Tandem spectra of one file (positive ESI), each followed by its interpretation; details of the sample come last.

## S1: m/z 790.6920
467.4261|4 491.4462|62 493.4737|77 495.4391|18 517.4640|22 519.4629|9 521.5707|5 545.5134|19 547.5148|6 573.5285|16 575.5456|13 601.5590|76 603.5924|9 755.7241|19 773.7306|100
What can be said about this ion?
Best ion formula, uncertain: C49H92NO6+. Eluted at 1574 s.

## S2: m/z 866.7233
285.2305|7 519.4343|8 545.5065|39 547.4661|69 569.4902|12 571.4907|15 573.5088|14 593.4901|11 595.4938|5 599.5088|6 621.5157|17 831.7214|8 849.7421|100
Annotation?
The ion is C55H96NO6+. This scan alone may not settle the call. Some main peaks are unassigned, so the spectrum may be mixed. Eluted at 1575 s.

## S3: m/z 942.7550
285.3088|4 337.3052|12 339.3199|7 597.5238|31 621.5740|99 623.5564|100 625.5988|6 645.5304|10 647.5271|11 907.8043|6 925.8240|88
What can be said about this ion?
Best ion formula, uncertain: C61H100NO6+. Eluted at 1575 s.

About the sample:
Organism or sample type: Homo sapiens
MS platform: LTQ Velos ETD
This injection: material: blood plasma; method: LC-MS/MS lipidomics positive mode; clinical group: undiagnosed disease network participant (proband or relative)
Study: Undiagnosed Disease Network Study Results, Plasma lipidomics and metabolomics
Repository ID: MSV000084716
